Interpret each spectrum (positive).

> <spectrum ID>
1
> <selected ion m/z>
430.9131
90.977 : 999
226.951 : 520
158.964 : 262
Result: Reads as inorganic or metal-containing ion. tR 1466 s.

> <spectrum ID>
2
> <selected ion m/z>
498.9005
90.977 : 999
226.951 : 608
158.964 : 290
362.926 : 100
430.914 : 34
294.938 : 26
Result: Likely salt cluster ion: C7H3O10F6Na6+. tR 1470 s.

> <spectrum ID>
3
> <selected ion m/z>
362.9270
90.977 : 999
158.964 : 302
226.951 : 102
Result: Likely salt cluster ion: C5H5O10Na6+. tR 1467 s.

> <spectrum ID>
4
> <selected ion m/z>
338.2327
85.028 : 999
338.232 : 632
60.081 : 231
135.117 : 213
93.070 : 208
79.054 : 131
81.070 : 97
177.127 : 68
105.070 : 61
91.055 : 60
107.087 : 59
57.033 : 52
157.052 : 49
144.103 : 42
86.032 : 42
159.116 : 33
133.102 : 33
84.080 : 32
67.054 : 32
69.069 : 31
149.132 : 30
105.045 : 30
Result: C19H32NO4+; most likely C19H31NO4 as [M+H]+. No structure assigned. tR 787 s.
Annotated peaks: 57.033 = C3H5O+ | 60.081 = C3H10N+ | 79.054 = C6H7+ | 81.070 = C6H9+ | 85.028 = C4H5O2+ | 91.055 = C7H7+ | 93.070 = C7H9+ | 105.070 = C8H9+ | 107.087 = C8H11+ | 135.117 = C10H15+ | 144.103 = C7H14NO2+ loss of C12H18O2 | 177.127 = C12H17O+ loss of C7H15NO3 | 338.232 = C19H32NO4+ precursor

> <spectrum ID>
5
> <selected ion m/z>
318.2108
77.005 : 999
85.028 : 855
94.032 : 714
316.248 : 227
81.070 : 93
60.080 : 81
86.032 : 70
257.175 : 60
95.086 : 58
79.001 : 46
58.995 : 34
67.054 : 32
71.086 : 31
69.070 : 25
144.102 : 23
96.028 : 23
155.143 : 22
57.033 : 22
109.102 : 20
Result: Candidate ion formulas, none certain: C16H32NO3S+ 0.49. Low-mass fragments fit 95.086 C7H11+, 60.080 C3H10N+. tR 811 s.

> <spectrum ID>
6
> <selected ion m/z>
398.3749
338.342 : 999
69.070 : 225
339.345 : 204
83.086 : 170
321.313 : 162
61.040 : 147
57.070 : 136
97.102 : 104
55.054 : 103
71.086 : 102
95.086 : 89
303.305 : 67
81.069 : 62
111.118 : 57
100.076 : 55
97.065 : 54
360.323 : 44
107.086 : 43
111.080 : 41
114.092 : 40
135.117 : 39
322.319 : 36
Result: Candidate ion formulas, none certain: C23H48N3O2+ 0.16. Low-mass fragments fit 111.118 C8H15+, 97.102 C7H13+, 95.086 C7H11+, 83.086 C6H11+, 71.086 C5H11+, 69.070 C5H9+, 57.070 C4H9+, 55.054 C4H7+. tR 1283 s.

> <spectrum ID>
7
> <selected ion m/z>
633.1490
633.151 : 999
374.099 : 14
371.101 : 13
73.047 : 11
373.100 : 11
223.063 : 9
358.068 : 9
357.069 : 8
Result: Reads as siloxane background ion. tR 1232 s.

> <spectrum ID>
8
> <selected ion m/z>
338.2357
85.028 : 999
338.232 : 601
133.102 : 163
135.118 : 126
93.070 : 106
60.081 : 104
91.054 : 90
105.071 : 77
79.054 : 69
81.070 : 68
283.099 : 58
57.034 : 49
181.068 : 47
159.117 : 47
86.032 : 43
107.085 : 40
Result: C19H32NO4+; most likely C19H31NO4 as [M+H]+. No structure assigned. A better scan would help confirm this. tR 784 s.
Annotated peaks: 57.034 = C3H5O+ | 60.081 = C3H10N+ | 79.054 = C6H7+ | 81.070 = C6H9+ | 85.028 = C4H5O2+ | 91.054 = C7H7+ | 93.070 = C7H9+ | 105.071 = C8H9+ | 133.102 = C10H13+ | 135.118 = C10H15+ | 159.117 = C12H15+ loss of C7H17NO4 | 338.232 = C19H32NO4+ precursor

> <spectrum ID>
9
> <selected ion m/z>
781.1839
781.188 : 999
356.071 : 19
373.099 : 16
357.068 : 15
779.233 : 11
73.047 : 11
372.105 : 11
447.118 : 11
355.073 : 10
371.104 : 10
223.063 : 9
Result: Reads as siloxane background ion. tR 1403 s.

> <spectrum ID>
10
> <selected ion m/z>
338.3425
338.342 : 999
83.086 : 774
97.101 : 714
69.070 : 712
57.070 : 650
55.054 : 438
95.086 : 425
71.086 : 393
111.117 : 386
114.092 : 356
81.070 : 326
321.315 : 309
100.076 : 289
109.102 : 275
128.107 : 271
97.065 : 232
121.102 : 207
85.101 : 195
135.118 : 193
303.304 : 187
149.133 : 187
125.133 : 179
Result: Tentative composition C22H44NO+. tR 1282 s.
Annotated peaks: 55.054 = C4H7+ | 57.070 = C4H9+ | 69.070 = C5H9+ | 71.086 = C5H11+ | 81.070 = C6H9+ | 83.086 = C6H11+ | 85.101 = C6H13+ | 95.086 = C7H11+ | 97.065 = C6H9O+ | 97.101 = C7H13+ | 100.076 = C5H10NO+ | 109.102 = C8H13+ | 111.117 = C8H15+ | 114.092 = C6H12NO+ | 121.102 = C9H13+ | 125.133 = C9H17+ | 128.107 = C7H14NO+ | 135.118 = C10H15+ | 149.133 = C11H17+ loss of C11H27NO | 303.304 = C22H39+ loss of H2O + NH3 | 321.315 = C22H41O+ loss of NH3 | 338.342 = C22H44NO+ precursor

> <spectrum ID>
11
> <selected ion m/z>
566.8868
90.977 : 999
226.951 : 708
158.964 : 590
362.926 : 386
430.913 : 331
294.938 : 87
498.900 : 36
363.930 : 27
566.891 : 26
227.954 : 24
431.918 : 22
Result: Reads as inorganic or metal-containing ion. tR 1469 s.

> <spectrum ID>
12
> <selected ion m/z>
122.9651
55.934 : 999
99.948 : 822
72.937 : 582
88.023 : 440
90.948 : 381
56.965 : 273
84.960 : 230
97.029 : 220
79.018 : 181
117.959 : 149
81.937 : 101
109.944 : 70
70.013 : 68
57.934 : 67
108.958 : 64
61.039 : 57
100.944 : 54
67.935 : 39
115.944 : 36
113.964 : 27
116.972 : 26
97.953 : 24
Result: Likely iron adduct ion: FeC3H3N2+. tR 1487 s.

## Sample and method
Organism: Homo sapiens
MS platform: impact II
Study design: Comparison of full-scan, data-dependent and data-independent acquisition modes in untargeted LC-MS metabolomics. A standard mixture of 134 endogenous metabolites and a human urine sample were analysed at high and low amounts. These runs are reversed-phase positive mode DDA.
Method: reversed-phase, positive mode
Dose: High concentration
Material: urine
Study: MetaboLights MTBLS1572 - GNPS Comparison of Full-Scan, Data-Dependent, and Data-Independent Acquisition Modes in Liquid Chromatography-Mass Spectrometry Based Untargeted Metabolomics.
